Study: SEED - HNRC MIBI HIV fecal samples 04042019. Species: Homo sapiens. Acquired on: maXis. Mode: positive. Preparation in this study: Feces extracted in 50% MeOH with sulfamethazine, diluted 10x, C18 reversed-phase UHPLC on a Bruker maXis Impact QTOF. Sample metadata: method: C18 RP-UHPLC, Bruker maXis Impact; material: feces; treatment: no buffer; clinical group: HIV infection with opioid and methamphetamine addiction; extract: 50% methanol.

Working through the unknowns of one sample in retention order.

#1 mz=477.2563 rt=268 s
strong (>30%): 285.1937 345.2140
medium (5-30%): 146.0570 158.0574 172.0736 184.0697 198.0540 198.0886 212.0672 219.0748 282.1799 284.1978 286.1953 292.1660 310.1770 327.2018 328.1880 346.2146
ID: Ion C25H37N2O7+, likely [M+H]+ of C25H36N2O7; structure open.
Peaks: 198.0540 = C12H8NO2+ | 219.0748 = C11H11N2O3+

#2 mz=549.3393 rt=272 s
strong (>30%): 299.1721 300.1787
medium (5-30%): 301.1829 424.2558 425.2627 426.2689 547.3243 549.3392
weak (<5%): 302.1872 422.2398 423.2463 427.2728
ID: Ion C32H45N4O4+, likely [M+H]+ of C32H44N4O4; structure open. Likely class: Tetrapyrroles and derivatives. This scan alone may not settle the call.
Peaks: 299.1721 = C13H23N4O4+ | 422.2398 = C25H32N3O3+ | 424.2558 = C25H34N3O3+ | 549.3392 = C32H45N4O4+ precursor

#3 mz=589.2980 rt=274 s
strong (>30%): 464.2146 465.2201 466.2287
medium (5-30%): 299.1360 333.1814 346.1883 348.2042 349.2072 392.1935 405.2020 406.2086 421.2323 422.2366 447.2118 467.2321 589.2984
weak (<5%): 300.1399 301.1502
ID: Ion C33H41N4O6+, likely [M+H]+ of C33H40N4O6; structure open. Likely class: Tetrapyrroles and derivatives.
Peaks: 301.1502 = C12H21N4O5+ | 333.1814 = C18H25N2O4+ | 405.2020 = C21H29N2O6+ | 421.2323 = C22H33N2O6+ | 464.2146 = C26H30N3O5+ | 465.2201 = C30H29N2O3+ | 589.2984 = C33H41N4O6+ precursor
Possible structures for C33H40N4O6 [M+H]+ (probability): 0.13 CC=C1C(=CC2=NC(=Cc3[nH]c(CC4NC(=O)C(CC)=C4C)c(C)c3CCC(=O)O)C(CCC(=O)O)=C2C)NC(=O)C1C (in silico) | 0.87 other

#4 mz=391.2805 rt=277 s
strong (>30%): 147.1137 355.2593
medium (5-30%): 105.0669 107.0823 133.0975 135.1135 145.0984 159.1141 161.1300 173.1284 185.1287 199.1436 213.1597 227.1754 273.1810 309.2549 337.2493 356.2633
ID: Composition C24H39O4+; not identified further. This scan alone may not settle the call. Some main peaks are unassigned, so the spectrum may be mixed.

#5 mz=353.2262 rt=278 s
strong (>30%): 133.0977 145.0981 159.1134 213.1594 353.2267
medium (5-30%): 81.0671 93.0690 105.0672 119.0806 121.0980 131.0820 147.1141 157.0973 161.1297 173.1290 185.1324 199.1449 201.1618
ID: Ion formula probably C18H34NaO5+.
Peaks: 93.0690 = C7H9+ | 185.1324 = C14H17+ | 353.2267 = C18H34NaO5+ precursor

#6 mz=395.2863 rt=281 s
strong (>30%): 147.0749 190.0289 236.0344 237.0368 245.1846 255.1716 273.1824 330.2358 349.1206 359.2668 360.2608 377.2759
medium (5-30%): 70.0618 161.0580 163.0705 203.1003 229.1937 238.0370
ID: Ion formula probably C22H39N2O4+. This scan alone may not settle the call.

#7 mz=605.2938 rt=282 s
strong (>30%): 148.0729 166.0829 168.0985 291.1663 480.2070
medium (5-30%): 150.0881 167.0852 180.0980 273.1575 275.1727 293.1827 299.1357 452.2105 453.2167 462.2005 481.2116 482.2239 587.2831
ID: Ion C33H41N4O7+, likely [M+H]+ of C33H40N4O7; structure open.
Peaks: 150.0881 = C4H12N3O3+ | 166.0829 = C4H12N3O4+ | 168.0985 = C4H14N3O4+ | 180.0980 = C5H14N3O4+ | 291.1663 = C11H23N4O5+ | 293.1827 = C11H25N4O5+ | 299.1357 = C12H19N4O5+ | 453.2167 = C29H29N2O3+ | 462.2005 = C26H28N3O5+ | 481.2116 = C30H29N2O4+ | 482.2239 = C26H32N3O6+ | 587.2831 = C33H39N4O6+

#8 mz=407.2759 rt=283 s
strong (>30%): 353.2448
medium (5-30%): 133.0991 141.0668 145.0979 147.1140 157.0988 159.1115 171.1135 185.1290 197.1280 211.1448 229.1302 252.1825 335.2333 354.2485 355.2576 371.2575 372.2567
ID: Composition C24H39O5+; not identified further. Some main peaks are unassigned, so the spectrum may be mixed.

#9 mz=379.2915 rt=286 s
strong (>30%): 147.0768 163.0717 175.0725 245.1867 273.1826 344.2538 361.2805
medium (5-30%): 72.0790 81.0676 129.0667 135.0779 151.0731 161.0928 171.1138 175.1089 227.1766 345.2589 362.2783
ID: Ion formula probably C22H39N2O3+.

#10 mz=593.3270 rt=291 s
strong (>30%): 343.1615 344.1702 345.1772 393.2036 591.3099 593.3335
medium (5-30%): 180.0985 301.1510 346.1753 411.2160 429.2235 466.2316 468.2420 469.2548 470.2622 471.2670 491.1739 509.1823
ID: Ion C33H45N4O6+, likely [M+H]+ of C33H44N4O6; structure open. Likely class: Tetrapyrroles and derivatives.
Peaks: 180.0985 = C5H14N3O4+ | 301.1510 = C12H21N4O5+ | 343.1615 = C14H23N4O6+ | 345.1772 = C14H25N4O6+ | 411.2160 = C25H31O5+ | 466.2316 = C26H32N3O5+ | 469.2548 = C28H37O6+ | 470.2622 = C26H36N3O5+ | 593.3335 = C33H45N4O6+ precursor
Possible structures for C33H44N4O6 [M+H]+ (probability): 0.12 CCC1=C(C)C(=O)NC1CC1=NC(=Cc2[nH]c(CC3NC(=O)C(CC)C3C)c(C)c2CCC(=O)O)C(CCC(=O)O)=C1C (in silico) | 0.04 CCC=C(C)C(Cc1[nH]c(C=C2N=C(CC3NC(=O)C(C)=C3CC)C(C)=C2CCC(=O)O)c(CCC(=O)O)c1C)NC=O | 0.84 other

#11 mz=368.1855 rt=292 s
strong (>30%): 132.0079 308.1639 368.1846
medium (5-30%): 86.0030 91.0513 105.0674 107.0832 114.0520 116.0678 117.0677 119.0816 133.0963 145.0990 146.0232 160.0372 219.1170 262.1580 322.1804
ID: Ion C19H30NO4S+, likely [M+H]+ of C19H29NO4S; structure open. This scan alone may not settle the call.
Peaks: 219.1170 = C17H15+ | 262.1580 = C19H20N+ | 322.1804 = C18H28NO2S+ | 368.1846 = C19H30NO4S+ precursor

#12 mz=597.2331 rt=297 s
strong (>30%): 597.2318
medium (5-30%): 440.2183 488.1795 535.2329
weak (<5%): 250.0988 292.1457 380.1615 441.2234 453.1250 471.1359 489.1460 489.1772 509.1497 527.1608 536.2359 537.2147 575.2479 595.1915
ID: Likely para-Hydroxyatorvastatin, CC(C)c1c(C(=O)Nc2ccc(O)cc2)c(-c2ccccc2)c(-c2ccc(F)cc2)n1CCC(O)CC(O)CC(=O)O (C33H35FN2O6, [M+Na]+). Likely class: Pyrroles. Another ion of the same compound would help confirm this.
Peaks: 250.0988 = C15H14FNNa+ | 292.1457 = C18H20FNNa+ | 509.1497 = C28H23FN2NaO5+ | 527.1608 = C28H25FN2NaO6+ | 537.2147 = C31H31FN2NaO4+ | 597.2318 = C33H35FN2NaO6+ precursor

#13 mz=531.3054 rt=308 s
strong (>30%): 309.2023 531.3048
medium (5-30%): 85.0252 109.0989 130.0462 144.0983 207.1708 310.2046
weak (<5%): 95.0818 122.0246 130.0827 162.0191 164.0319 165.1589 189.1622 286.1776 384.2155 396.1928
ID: Ion formula probably C26H47N2O7S+. Another ion of the same compound would help confirm this.

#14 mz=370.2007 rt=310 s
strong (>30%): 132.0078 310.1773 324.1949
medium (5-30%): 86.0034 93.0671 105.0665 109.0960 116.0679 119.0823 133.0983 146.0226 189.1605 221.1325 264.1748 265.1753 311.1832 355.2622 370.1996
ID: Ion formula probably C19H32NO4S+. This scan alone may not settle the call.

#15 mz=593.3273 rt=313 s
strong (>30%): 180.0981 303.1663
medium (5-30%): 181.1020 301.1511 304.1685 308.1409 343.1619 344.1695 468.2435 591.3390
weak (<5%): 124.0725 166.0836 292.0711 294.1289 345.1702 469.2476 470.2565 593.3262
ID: Tentatively Urobilinogen, CCC1=C(C)C(Cc2[nH]c(Cc3[nH]c(CC4NC(=O)C(C)=C4CC)c(C)c3CCC(=O)O)c(CCC(=O)O)c2C)NC1=O (C33H44N4O6, [M+H]+). Likely class: Tetrapyrroles and derivatives.
Peaks: 180.0981 = C5H14N3O4+ | 301.1511 = C12H21N4O5+ | 303.1663 = C12H23N4O5+ | 593.3262 = C33H45N4O6+ precursor
Possible structures for C33H44N4O6 [M+H]+ (probability): 0.63 Urobilinogen, CCC1=C(C)C(Cc2[nH]c(Cc3[nH]c(CC4NC(=O)C(C)=C4CC)c(C)c3CCC(=O)O)c(CCC(=O)O)c2C)NC1=O | 0.06 CCC1=C(C)C(Cc2[nH]c(Cc3[nH]c(CC4NC(=O)C(CC)=C4C)c(C)c3CCC(=O)O)c(CCC(=O)O)c2C)NC1=O | 0.31 other

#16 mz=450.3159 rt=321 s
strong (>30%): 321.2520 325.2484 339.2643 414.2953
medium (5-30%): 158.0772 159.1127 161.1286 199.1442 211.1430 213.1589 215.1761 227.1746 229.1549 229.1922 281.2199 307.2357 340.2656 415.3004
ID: Composition C26H44NO5+; not identified further. Some main peaks are unassigned, so the spectrum may be mixed.

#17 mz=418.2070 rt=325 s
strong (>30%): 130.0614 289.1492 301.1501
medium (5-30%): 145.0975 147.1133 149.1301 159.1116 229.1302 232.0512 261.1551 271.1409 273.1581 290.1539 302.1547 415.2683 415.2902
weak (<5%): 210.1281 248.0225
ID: Ion formula probably C25H28N3O3+. This scan alone may not settle the call. Some main peaks are unassigned, so the spectrum may be mixed.

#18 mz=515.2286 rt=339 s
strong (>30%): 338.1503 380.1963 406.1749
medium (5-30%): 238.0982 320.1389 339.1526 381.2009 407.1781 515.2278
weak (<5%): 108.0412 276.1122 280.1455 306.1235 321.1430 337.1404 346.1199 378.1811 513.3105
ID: Ion C31H32FN2O4+, likely [M+H]+ of C31H31FN2O4; structure open.
Possible structures for C31H31FN2O4 [M+H]+ (probability): 0.16 CC(C)c1c(C(=O)Nc2ccc(O)cc2)c(-c2ccccc2)c(-c2ccc(F)cc2)n1CCCCC(=O)O (in silico) | 0.84 other

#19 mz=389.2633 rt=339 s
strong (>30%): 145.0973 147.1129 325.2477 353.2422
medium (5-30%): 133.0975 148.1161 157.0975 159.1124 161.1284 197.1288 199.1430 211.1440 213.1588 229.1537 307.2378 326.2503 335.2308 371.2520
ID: Composition C24H37O4+; not identified further. This scan alone may not settle the call. Some main peaks are unassigned, so the spectrum may be mixed.

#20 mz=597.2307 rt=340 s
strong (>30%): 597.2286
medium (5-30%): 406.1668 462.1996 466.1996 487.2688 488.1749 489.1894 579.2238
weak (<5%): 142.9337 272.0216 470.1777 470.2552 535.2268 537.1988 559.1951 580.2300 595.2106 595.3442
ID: Neutral losses: H2O to 579.2238. Ranked ion formulas (unconfirmed): C32H38ClN2O7+ 0.09. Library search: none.

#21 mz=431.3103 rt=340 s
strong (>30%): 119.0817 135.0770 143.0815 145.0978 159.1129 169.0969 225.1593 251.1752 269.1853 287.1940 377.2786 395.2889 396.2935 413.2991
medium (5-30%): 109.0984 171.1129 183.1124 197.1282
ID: Composition C27H43O4+; not identified further. This scan alone may not settle the call. Some main peaks are unassigned, so the spectrum may be mixed.

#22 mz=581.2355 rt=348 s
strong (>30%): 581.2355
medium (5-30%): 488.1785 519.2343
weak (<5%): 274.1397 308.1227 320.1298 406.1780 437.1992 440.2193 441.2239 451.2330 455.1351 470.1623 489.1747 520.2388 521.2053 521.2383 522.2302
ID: Neutral losses: C2H8NO4P to 440.2193. Ranked ion formulas (unconfirmed): C33H33N4O6+ 0.14. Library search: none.

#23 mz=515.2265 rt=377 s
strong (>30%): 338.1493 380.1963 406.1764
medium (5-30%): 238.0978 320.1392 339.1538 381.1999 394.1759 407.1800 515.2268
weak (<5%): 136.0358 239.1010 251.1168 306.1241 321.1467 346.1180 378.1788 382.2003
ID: Ion C31H32FN2O4+, likely [M+H]+ of C31H31FN2O4; structure open.
Peaks: 406.1764 = C28H24NO2+
Possible structures for C31H31FN2O4 [M+H]+ (probability): 0.16 CC(C)c1c(C(=O)Nc2ccc(O)cc2)c(-c2ccccc2)c(-c2ccc(F)cc2)n1CCCCC(=O)O (in silico) | 0.84 other

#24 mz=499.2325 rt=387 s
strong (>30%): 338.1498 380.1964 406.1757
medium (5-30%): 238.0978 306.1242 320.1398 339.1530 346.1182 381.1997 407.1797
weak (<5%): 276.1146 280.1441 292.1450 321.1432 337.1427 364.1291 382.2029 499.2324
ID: Composition C31H32FN2O3+; not identified further.

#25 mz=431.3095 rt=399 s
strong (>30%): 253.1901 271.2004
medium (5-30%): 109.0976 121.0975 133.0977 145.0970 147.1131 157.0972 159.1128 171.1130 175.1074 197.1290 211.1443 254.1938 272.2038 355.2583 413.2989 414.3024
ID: Composition C27H43O4+; not identified further. This scan alone may not settle the call. Some main peaks are unassigned, so the spectrum may be mixed.
